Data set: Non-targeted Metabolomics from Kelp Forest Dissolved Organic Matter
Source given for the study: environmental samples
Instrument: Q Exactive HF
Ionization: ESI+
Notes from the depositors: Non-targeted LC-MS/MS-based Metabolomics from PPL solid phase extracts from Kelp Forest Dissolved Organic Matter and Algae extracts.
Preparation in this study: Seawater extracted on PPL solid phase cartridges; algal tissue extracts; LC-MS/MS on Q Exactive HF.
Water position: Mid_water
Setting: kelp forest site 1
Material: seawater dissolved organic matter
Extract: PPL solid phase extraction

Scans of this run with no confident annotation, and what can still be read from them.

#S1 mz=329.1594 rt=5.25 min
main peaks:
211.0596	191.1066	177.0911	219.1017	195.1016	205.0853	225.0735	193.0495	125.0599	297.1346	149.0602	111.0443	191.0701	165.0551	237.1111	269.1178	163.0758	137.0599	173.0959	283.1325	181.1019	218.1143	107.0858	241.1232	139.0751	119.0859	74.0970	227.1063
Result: Ion C16H25O7+, likely [M+H]+ of C16H24O7; structure open.
Peaks: m/z 107.0858 C8H11+ | m/z 111.0443 C6H7O2+ | m/z 119.0859 C9H11+ | m/z 125.0599 C7H9O2+ | m/z 137.0599 C8H9O2+ | m/z 139.0751 C8H11O2+ | m/z 149.0602 C9H9O2+ | m/z 163.0758 C10H11O2+ | m/z 165.0551 C9H9O3+ | m/z 173.0959 C12H13O+ | m/z 177.0911 C11H13O2+ | m/z 181.1019 C14H13+ | m/z 191.1066 C12H15O2+ | m/z 195.1016 C11H15O3+ | m/z 219.1017 C13H15O3+ | m/z 227.1063 C15H15O2+ | m/z 297.1346 C15H21O6+ (loss of CH4O)

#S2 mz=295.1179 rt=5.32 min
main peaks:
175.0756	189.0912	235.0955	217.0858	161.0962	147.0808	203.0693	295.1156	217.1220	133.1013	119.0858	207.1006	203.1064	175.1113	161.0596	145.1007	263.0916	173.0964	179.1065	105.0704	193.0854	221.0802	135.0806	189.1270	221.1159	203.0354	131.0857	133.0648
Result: Neutral losses: CH4O to 263.0916, C6H10O5 to 133.0648, C6H8O6 to 119.0858. Small ions: 135.0806 C9H11O+, 133.1013 C10H13+, 133.0648 C9H9O+, 131.0857 C10H11+, 119.0858 C9H11+, 105.0704 C8H9+. No formula scored well. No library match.

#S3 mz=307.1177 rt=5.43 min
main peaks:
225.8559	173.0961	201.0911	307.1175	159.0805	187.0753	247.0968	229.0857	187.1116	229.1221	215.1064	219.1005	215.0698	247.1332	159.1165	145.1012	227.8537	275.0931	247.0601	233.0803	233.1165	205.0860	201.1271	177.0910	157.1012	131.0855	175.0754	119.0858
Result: The ion is C16H19O6+.
Peaks: m/z 119.0858 C9H11+ | m/z 131.0855 C10H11+ | m/z 145.1012 C11H13+ | m/z 157.1012 C12H13+ | m/z 159.0805 C11H11O+ | m/z 159.1165 C12H15+ | m/z 173.0961 C12H13O+ | m/z 175.0754 C11H11O2+ | m/z 177.0910 C11H13O2+ | m/z 187.0753 C12H11O2+ | m/z 187.1116 C13H15O+ | m/z 201.0911 C13H13O2+ | m/z 201.1271 C14H17O+ | m/z 205.0860 C12H13O3+ | m/z 215.1064 C14H15O2+ (loss of C2H4O4) | m/z 229.0857 C14H13O3+ (loss of C2H6O3) | m/z 229.1221 C15H17O2+ (loss of CH2O4) | m/z 247.0601 C13H11O5+ (loss of C3H8O) | m/z 247.0968 C14H15O4+ (loss of C2H4O2) | m/z 275.0931 C15H15O5+ (loss of CH4O) | m/z 307.1175 C16H19O6+ precursor

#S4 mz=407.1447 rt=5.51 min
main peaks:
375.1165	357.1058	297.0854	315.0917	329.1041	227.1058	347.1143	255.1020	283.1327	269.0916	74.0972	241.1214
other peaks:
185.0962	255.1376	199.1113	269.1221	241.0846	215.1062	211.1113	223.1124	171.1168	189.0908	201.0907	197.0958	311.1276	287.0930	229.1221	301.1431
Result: Small ions: 171.1168 C13H15+. No formula scored well. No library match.

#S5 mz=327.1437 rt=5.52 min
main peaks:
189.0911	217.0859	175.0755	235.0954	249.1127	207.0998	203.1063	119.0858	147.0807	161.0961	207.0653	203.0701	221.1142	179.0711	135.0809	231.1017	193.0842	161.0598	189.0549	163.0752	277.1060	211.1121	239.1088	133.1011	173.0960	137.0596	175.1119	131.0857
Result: Ion C16H23O7+, likely [M+H]+ of C16H22O7; structure open.
Peaks: m/z 119.0858 C9H11+ | m/z 131.0857 C10H11+ | m/z 133.1011 C10H13+ | m/z 135.0809 C9H11O+ | m/z 137.0596 C8H9O2+ | m/z 147.0807 C10H11O+ | m/z 161.0598 C10H9O2+ | m/z 161.0961 C11H13O+ | m/z 163.0752 C10H11O2+ | m/z 173.0960 C12H13O+ | m/z 175.0755 C11H11O2+ | m/z 175.1119 C12H15O+ | m/z 179.0711 C10H11O3+ | m/z 189.0911 C12H13O2+ | m/z 203.1063 C13H15O2+ | m/z 207.0653 C11H11O4+ | m/z 211.1121 C15H15O+ | m/z 217.0859 C13H13O3+ | m/z 231.1017 C14H15O3+ (loss of C2H8O4) | m/z 249.1127 C14H17O4+ (loss of C2H6O3)

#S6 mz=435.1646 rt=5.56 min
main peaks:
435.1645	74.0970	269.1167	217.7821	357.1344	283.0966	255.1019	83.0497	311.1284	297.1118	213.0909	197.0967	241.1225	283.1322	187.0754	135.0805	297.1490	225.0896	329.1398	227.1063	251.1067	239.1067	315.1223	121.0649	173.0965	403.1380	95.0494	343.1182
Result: Ion formula probably C22H27O9+. This spectrum alone may not be enough to confirm it.
Peaks: m/z 83.0497 C5H7O+ | m/z 95.0494 C6H7O+ | m/z 121.0649 C8H9O+ | m/z 135.0805 C9H11O+ | m/z 173.0965 C12H13O+ | m/z 187.0754 C12H11O2+ | m/z 197.0967 C14H13O+ | m/z 213.0909 C14H13O2+ | m/z 239.1067 C16H15O2+ | m/z 241.1225 C16H17O2+ | m/z 251.1067 C17H15O2+ | m/z 255.1019 C16H15O3+ | m/z 283.0966 C17H15O4+ | m/z 297.1490 C19H21O3+ | m/z 311.1284 C19H19O4+ | m/z 329.1398 C19H21O5+ | m/z 343.1182 C19H19O6+ (loss of C3H8O3) | m/z 357.1344 C20H21O6+ (loss of C2H6O3) | m/z 435.1645 C22H27O9+ precursor

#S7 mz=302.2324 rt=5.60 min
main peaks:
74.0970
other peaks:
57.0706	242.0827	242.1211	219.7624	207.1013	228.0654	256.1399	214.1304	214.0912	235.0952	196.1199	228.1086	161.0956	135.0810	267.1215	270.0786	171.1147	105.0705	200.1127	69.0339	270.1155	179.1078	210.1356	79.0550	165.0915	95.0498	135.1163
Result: Ion formula probably C16H32NO4+.
Structure candidates for C16H31NO4 [M+H]+, most likely first: N,N-diethyl-2-(6-methoxy-6-pentyldioxan-3-yl)acetamide, CCCCCC1(OC)CCC(CC(=O)N(CC)CC)OO1 (7%) | N-butyl-2-(6-methoxy-6-pentyldioxan-3-yl)acetamide, CCCCCC1(OC)CCC(CC(=O)NCCCC)OO1 (4%) | something else (89%)
Peaks: m/z 57.0706 C4H9+ | m/z 74.0970 C4H12N+

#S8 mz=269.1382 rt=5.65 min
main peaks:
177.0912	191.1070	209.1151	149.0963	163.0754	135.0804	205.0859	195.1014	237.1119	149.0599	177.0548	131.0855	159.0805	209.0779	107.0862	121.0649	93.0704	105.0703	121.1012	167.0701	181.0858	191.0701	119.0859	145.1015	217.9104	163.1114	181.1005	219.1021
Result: Ion C14H21O5+, likely [M+H]+ of C14H20O5; structure open.
Structure candidates for C14H20O5 [M+H]+, most likely first: COC(=O)CC=CCC1C(=O)CCC1CC(=O)OC (26%) | something else (74%)
Peaks: m/z 93.0704 C7H9+ | m/z 105.0703 C8H9+ | m/z 107.0862 C8H11+ | m/z 119.0859 C9H11+ | m/z 121.0649 C8H9O+ | m/z 121.1012 C9H13+ | m/z 131.0855 C10H11+ | m/z 135.0804 C9H11O+ | m/z 145.1015 C11H13+ | m/z 149.0599 C9H9O2+ | m/z 149.0963 C10H13O+ | m/z 159.0805 C11H11O+ | m/z 163.0754 C10H11O2+ | m/z 163.1114 C11H15O+ | m/z 167.0701 C9H11O3+ | m/z 177.0912 C11H13O2+ (loss of C3H8O3) | m/z 181.0858 C10H13O3+ (loss of C4H8O2) | m/z 191.0701 C11H11O3+ (loss of C3H10O2) | m/z 191.1070 C12H15O2+ (loss of C2H6O3) | m/z 195.1014 C11H15O3+ (loss of C3H6O2) | m/z 205.0859 C12H13O3+ (loss of C2H8O2) | m/z 219.1021 C13H15O3+ (loss of CH6O2) | m/z 237.1119 C13H17O4+ (loss of CH4O)

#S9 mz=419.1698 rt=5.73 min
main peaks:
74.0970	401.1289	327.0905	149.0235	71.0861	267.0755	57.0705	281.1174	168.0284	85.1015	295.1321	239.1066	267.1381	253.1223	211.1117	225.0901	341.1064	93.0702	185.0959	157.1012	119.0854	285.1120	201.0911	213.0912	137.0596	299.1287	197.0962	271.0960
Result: Neutral losses: C6H12O6 to 239.1066. Small ions: 157.1012 C12H13+, 119.0854 C9H11+, 93.0702 C7H9+, 85.1015 C6H13+, 74.0970 C4H12N+, 71.0861 C5H11+, 57.0705 C4H9+. No formula scored well. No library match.

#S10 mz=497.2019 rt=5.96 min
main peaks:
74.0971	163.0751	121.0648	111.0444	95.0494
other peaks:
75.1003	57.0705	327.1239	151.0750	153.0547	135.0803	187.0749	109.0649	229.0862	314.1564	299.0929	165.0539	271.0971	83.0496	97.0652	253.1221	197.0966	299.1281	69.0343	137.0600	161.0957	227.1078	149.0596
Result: Ion formula probably C24H33O11+.
Peaks: m/z 57.0705 C4H9+ | m/z 69.0343 C4H5O+ | m/z 83.0496 C5H7O+ | m/z 95.0494 C6H7O+ | m/z 97.0652 C6H9O+ | m/z 109.0649 C7H9O+ | m/z 111.0444 C6H7O2+ | m/z 121.0648 C8H9O+ | m/z 135.0803 C9H11O+ | m/z 137.0600 C8H9O2+ | m/z 149.0596 C9H9O2+ | m/z 151.0750 C9H11O2+ | m/z 153.0547 C8H9O3+ | m/z 161.0957 C11H13O+ | m/z 163.0751 C10H11O2+ | m/z 197.0966 C14H13O+ | m/z 227.1078 C15H15O2+ | m/z 229.0862 C14H13O3+ | m/z 253.1221 C17H17O2+ | m/z 271.0971 C16H15O4+ | m/z 299.1281 C18H19O4+

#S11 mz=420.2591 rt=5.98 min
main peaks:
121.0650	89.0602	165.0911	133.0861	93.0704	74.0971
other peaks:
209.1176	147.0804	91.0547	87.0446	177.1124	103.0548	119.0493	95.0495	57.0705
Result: Tentatively OCCOCCOCCOCCOCCOCCOCCOc1ccccc1 (C20H34O8, [M+NH4]+).
Structure candidates for C20H34O8 [M+NH4]+, most likely first: OCCOCCOCCOCCOCCOCCOCCOc1ccccc1 (64%) | something else (36%)
Peaks: m/z 87.0446 C4H7O2+ | m/z 89.0602 C4H9O2+ | m/z 91.0547 C7H7+ | m/z 93.0704 C7H9+ | m/z 121.0650 C8H9O+ | m/z 133.0861 C6H13O3+ | m/z 147.0804 C10H11O+ | m/z 165.0911 C10H13O2+ | m/z 209.1176 C12H17O3+

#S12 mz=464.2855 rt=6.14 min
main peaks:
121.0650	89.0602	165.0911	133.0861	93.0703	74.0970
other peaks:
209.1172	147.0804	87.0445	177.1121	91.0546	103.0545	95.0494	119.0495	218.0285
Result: Tentatively OCCOCCOCCOCCOCCOCCOCCOCCOc1ccccc1 (C22H38O9, [M+NH4]+).
Structure candidates for C22H38O9 [M+NH4]+, most likely first: OCCOCCOCCOCCOCCOCCOCCOCCOc1ccccc1 (67%) | something else (33%)
Peaks: m/z 87.0445 C4H7O2+ | m/z 89.0602 C4H9O2+ | m/z 91.0546 C7H7+ | m/z 93.0703 C7H9+ | m/z 121.0650 C8H9O+ | m/z 133.0861 C6H13O3+ | m/z 147.0804 C10H11O+ | m/z 165.0911 C10H13O2+ | m/z 177.1121 C8H17O4+ | m/z 209.1172 C12H17O3+

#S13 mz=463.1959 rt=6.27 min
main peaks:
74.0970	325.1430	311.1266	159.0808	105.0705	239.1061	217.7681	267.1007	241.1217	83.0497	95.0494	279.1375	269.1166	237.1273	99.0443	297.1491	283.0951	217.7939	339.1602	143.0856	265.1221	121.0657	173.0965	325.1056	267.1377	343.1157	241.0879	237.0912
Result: Ion formula probably C24H31O9+.

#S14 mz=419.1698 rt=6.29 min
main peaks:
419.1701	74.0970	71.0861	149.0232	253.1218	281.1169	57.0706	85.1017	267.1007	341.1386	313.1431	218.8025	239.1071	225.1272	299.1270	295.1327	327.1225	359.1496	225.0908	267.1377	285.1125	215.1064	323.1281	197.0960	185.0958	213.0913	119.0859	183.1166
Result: Ion C22H27O8+, likely [M+H]+ of C22H26O8; structure open.
Peaks: m/z 57.0706 C4H9+ | m/z 71.0861 C5H11+ | m/z 85.1017 C6H13+ | m/z 119.0859 C9H11+ | m/z 149.0232 C8H5O3+ | m/z 183.1166 C14H15+ | m/z 185.0958 C13H13O+ | m/z 197.0960 C14H13O+ | m/z 213.0913 C14H13O2+ | m/z 215.1064 C14H15O2+ | m/z 225.0908 C15H13O2+ | m/z 225.1272 C16H17O+ | m/z 239.1071 C16H15O2+ | m/z 267.1377 C18H19O2+ | m/z 285.1125 C17H17O4+ | m/z 295.1327 C19H19O3+ | m/z 323.1281 C20H19O4+ (loss of C2H8O4) | m/z 341.1386 C20H21O5+ (loss of C2H6O3) | m/z 359.1496 C20H23O6+ (loss of C2H4O2) | m/z 419.1701 C22H27O8+ precursor

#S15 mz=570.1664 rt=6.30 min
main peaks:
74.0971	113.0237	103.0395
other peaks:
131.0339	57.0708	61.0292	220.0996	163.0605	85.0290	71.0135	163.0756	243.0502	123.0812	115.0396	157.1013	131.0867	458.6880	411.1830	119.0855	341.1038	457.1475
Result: Small ions: 163.0605 C6H11O5+, 113.0237 C5H5O3+, 103.0395 C4H7O3+, 85.0290 C4H5O2+, 74.0971 C4H12N+. No formula scored well. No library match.

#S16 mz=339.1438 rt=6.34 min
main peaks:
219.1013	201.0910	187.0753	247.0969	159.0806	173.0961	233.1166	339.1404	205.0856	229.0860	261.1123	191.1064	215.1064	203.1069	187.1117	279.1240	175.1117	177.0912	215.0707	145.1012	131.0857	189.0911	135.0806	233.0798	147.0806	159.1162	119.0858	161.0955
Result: Neutral losses: C2H4O2 to 279.1240, C6H10O5 to 177.0912, C6H12O6 to 159.0806. Small ions: 173.0961 C12H13O+, 147.0806 C10H11O+, 145.1012 C11H13+, 135.0806 C9H11O+, 131.0857 C10H11+, 119.0858 C9H11+. No formula scored well. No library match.

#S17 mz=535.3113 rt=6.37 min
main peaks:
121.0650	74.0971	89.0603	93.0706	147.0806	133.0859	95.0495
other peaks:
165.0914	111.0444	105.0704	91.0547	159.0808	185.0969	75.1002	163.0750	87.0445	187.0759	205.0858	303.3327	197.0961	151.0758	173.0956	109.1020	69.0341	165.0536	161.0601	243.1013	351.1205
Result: Ion formula probably C26H47O11+.
Structure candidates for C26H46O11 [M+H]+, most likely first: Peloruside B, CCC(C=C(C)C1CC(OC)CC(O)C(C)(C)C2(O)OC(CC(O)C(O)C(=O)O1)CC(OC)C2O)CO (13%) | OCCOCCOCCOCCOCCOCCOCCOCCOCCOCC(O)c1ccccc1 (10%) | something else (77%)
Peaks: m/z 69.0341 C4H5O+ | m/z 87.0445 C4H7O2+ | m/z 89.0603 C4H9O2+ | m/z 91.0547 C7H7+ | m/z 93.0706 C7H9+ | m/z 95.0495 C6H7O+ | m/z 105.0704 C8H9+ | m/z 109.1020 C8H13+ | m/z 111.0444 C6H7O2+ | m/z 121.0650 C8H9O+ | m/z 133.0859 C6H13O3+ | m/z 147.0806 C10H11O+ | m/z 151.0758 C9H11O2+ | m/z 159.0808 C11H11O+ | m/z 161.0601 C10H9O2+ | m/z 163.0750 C10H11O2+ | m/z 165.0914 C10H13O2+ | m/z 185.0969 C13H13O+ | m/z 187.0759 C12H11O2+ | m/z 197.0961 C14H13O+ | m/z 205.0858 C12H13O3+ | m/z 243.1013 C15H15O3+

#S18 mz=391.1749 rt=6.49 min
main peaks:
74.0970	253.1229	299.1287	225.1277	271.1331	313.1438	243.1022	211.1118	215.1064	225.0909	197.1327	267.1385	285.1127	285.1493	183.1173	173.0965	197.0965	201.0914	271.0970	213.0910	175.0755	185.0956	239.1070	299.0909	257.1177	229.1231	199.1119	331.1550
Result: Ion C21H27O7+, likely [M+H]+ of C21H26O7; structure open.
Peaks: m/z 173.0965 C12H13O+ | m/z 175.0755 C11H11O2+ | m/z 183.1173 C14H15+ | m/z 197.0965 C14H13O+ | m/z 197.1327 C15H17+ | m/z 199.1119 C14H15O+ | m/z 201.0914 C13H13O2+ | m/z 211.1118 C15H15O+ | m/z 213.0910 C14H13O2+ | m/z 215.1064 C14H15O2+ | m/z 225.0909 C15H13O2+ | m/z 225.1277 C16H17O+ | m/z 229.1231 C15H17O2+ | m/z 239.1070 C16H15O2+ | m/z 243.1022 C15H15O3+ | m/z 253.1229 C17H17O2+ | m/z 257.1177 C16H17O3+ | m/z 267.1385 C18H19O2+ | m/z 271.0970 C16H15O4+ | m/z 271.1331 C17H19O3+ | m/z 285.1127 C17H17O4+ | m/z 285.1493 C18H21O3+ | m/z 299.1287 C18H19O4+ (loss of C3H8O3) | m/z 313.1438 C19H21O4+ (loss of C2H6O3) | m/z 331.1550 C19H23O5+ (loss of C2H4O2)

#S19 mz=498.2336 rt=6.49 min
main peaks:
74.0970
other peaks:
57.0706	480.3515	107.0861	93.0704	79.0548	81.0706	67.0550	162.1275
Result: Small ions: 74.0970 C4H12N+. Candidate ion formulas, none certain: C24H36NO10+ (59% of fragment height). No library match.
